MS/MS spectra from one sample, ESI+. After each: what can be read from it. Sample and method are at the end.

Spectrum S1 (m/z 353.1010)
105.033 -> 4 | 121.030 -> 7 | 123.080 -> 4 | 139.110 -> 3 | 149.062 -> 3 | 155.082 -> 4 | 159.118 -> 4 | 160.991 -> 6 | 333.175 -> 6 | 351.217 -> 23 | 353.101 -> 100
Best ion formula, uncertain: C18H18NaO6+. A better scan would help confirm this. tR 302 s.

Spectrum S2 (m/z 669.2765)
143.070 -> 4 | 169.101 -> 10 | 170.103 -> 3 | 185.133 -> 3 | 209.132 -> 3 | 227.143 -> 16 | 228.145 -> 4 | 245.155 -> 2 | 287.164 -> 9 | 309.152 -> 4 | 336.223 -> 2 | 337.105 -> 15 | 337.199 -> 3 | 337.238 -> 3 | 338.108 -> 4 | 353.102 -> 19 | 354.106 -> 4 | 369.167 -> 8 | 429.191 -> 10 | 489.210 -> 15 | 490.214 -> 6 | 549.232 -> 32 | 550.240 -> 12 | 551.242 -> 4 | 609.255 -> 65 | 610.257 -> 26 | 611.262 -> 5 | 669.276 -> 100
Losses from the precursor: C2H4O2 to 609.255, C6H12O6 to 489.210. Likely formula C30H46O15 ([M+Na]+, ion C30H46NaO15+). A better scan would help confirm this. Confidence 0.70. tR 303 s.

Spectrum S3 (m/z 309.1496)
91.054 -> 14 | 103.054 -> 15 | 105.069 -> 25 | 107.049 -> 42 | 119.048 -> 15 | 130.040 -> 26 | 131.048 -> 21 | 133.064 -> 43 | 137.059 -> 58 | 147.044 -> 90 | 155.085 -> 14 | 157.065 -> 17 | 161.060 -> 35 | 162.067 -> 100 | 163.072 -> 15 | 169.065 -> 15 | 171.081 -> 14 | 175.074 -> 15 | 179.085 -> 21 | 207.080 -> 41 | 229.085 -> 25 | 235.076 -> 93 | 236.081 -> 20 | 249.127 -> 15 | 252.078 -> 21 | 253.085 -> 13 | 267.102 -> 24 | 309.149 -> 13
Losses from the precursor: C3H6 to 267.102, C4H8 to 253.085, C2H4O2 to 249.127. Best ion formula, uncertain: C20H21O3+. Confidence 0.81. tR 307 s.

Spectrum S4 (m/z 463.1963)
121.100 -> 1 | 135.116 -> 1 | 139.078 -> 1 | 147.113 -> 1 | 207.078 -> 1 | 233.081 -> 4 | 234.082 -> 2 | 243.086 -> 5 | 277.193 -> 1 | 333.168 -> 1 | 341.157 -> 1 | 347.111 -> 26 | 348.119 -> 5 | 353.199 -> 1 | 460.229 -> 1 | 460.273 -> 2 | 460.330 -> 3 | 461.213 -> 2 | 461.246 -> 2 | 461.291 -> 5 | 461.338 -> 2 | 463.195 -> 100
Best ion formula, uncertain: C22H32NaO9+. Confidence 0.62. tR 308 s.

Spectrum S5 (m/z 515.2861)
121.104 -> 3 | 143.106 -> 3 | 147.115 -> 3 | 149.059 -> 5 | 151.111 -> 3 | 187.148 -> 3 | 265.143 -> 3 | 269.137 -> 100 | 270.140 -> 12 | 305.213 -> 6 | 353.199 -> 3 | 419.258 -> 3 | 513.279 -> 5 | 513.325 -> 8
Ranked ion formulas (unconfirmed): C26H43O10+, score 0.20. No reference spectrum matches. tR 315 s.

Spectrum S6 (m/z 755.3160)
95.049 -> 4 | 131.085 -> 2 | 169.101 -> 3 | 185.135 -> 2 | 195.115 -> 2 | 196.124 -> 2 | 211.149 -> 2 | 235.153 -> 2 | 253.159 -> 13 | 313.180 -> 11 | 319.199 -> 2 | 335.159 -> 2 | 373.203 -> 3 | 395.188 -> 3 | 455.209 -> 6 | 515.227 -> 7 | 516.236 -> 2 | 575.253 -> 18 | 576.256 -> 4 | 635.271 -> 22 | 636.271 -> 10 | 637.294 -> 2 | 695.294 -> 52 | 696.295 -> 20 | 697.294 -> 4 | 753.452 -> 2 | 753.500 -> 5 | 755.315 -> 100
Losses from the precursor: C2H4O2 to 695.294, C6H12O6 to 575.253. Ranked ion formulas (unconfirmed): C36H51O17+, score 0.15. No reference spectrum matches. tR 316 s.

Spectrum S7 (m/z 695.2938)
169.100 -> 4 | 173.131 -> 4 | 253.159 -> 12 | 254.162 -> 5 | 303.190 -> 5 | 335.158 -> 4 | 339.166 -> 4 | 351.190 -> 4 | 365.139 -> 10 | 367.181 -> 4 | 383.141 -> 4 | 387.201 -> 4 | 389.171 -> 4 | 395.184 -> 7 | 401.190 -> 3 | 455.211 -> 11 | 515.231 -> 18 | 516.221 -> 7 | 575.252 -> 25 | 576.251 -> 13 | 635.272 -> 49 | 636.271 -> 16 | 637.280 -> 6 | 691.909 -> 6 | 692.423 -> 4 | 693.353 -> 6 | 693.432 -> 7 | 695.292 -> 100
Losses from the precursor: C2H4O2 to 635.272, C6H12O6 to 515.231. No formula scored well. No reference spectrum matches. tR 316 s.

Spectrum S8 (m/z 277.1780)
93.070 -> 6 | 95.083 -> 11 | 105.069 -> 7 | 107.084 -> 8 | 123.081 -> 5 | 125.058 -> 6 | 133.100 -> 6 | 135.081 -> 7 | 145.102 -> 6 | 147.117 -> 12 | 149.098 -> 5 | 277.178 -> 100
Best ion formula, uncertain: C17H25O3+. Confidence 0.54. tR 317 s.
Structure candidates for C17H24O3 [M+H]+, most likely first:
  C=C(C)C1CCC2(C)CC(=O)C(OC(C)=O)C(C)=C2C1, p=17%
  C=C(C)C1CC2(C)C(=O)C3(C)CC1C2CC3OC(C)=O, p=6%
  C=C1CCC=C(C)C(=O)C(OC(C)=O)C2C1CC2(C)C, p=4%
  other, p=73%

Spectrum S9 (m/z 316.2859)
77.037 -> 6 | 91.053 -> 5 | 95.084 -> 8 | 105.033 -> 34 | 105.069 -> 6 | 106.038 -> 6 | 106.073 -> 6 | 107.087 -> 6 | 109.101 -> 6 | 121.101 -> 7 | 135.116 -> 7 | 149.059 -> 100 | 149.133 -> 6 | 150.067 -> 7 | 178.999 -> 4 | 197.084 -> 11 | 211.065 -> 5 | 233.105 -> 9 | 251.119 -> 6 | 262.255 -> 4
Best ion formula, uncertain: C18H38NO3+. A better scan would help confirm this. tR 325 s.

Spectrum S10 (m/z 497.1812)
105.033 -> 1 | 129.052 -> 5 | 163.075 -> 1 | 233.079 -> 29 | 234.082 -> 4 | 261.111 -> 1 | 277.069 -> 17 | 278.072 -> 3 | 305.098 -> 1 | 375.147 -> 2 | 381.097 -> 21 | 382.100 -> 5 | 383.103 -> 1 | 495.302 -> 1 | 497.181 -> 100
Likely formula C25H30O9 ([M+Na]+, ion C25H30NaO9+). Class: Benzene and substituted derivatives. A better scan would help confirm this. Confidence 0.86. tR 325 s.

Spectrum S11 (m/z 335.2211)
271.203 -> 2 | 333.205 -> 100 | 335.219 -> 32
Best ion formula, uncertain: C20H31O4+. tR 333 s.

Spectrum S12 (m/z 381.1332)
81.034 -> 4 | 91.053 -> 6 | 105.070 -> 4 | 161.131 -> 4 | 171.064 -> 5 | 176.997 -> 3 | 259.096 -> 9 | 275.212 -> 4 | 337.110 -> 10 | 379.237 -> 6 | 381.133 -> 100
Best ion formula, uncertain: C20H22NaO6+. A better scan would help confirm this. Confidence 0.71. tR 334 s.

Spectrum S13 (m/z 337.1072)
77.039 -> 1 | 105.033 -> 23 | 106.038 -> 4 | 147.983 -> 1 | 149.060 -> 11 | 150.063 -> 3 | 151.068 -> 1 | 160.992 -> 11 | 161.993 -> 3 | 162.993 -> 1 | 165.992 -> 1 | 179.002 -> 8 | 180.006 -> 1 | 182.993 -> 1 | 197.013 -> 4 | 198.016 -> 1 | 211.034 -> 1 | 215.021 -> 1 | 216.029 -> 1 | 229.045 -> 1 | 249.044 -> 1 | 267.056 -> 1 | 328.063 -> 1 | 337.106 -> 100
Fragments: 211.034 C11H8NaO3+, 149.060 C9H9O2+, 105.033 C7H5O+, 77.039 C6H5+. Likely Diethylene glycol dibenzoate, O=C(OCCOCCOC(=O)c1ccccc1)c1ccccc1 (C18H18O5, [M+Na]+). Confidence 0.86. tR 343 s.
Structure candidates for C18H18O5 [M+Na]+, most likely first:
  Diethylene glycol dibenzoate, O=C(OCCOCCOC(=O)c1ccccc1)c1ccccc1, p=86%
  other, p=14%

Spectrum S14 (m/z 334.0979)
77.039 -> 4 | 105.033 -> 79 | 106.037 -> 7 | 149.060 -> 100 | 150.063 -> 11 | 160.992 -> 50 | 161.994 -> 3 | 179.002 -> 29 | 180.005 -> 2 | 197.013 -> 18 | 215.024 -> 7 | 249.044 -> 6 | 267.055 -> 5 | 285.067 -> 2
No formula scored well. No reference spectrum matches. tR 344 s.

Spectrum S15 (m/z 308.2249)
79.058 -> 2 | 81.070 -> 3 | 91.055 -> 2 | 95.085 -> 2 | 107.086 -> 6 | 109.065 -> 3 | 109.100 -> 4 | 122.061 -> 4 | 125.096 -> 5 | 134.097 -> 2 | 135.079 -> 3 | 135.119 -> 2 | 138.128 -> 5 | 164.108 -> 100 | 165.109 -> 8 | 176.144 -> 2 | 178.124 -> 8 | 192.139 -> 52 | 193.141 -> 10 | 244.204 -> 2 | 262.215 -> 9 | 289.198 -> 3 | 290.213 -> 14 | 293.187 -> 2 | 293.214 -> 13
Losses from the precursor: H2O to 290.213. Likely formula C18H29NO3 ([M+H]+, ion C18H30NO3+). tR 358 s.

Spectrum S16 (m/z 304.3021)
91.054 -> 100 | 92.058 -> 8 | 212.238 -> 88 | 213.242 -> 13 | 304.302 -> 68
Ranked ion formulas (unconfirmed): C21H38N+, score 0.56. Under C21H38N+: fragment formulas: 212.238 C14H30N+, 91.054 C7H7+. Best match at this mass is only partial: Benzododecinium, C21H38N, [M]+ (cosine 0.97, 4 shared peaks). tR 362 s.

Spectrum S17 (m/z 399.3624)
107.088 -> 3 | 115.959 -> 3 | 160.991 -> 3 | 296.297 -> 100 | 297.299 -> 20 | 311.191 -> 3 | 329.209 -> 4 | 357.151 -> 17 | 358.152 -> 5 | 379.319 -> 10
Best ion formula, uncertain: C23H47N2O3+. A better scan would help confirm this. tR 364 s.

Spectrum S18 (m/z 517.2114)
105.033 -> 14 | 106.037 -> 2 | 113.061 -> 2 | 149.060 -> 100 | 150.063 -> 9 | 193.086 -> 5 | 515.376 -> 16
Best ion formula, uncertain: C27H33O10+. A better scan would help confirm this. Confidence 0.87. tR 366 s.
Structure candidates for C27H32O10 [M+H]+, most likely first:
  O=C(CCCC(=O)OCCOCCOC(=O)c1ccccc1)OCCOCCOC(=O)c1ccccc1 (in silico), p=12%
  CC(C)(C(=O)OCCOCCOC(=O)c1ccccc1)C(=O)OCCOCCOC(=O)c1ccccc1 (in silico), p=3%
  other, p=85%

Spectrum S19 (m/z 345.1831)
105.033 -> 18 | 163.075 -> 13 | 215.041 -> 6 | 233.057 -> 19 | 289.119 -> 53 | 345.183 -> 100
Losses from the precursor: C4H8 to 289.119. Ranked ion formulas (unconfirmed): C17H30O5P+, score 0.18; C24H25O2+, score 0.08. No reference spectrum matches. tR 367 s.

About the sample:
Organism or sample type: Homo sapiens
Acquired on: maXis
Study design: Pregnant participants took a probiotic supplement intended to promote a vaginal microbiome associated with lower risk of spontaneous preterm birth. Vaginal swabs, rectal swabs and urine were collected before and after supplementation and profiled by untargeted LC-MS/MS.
Sample metadata: clinical group: pregnant; method: C18 RP-UHPLC, positive, Bruker maXis Impact; treatment: before probiotic supplement; material: rectal swab
Dataset: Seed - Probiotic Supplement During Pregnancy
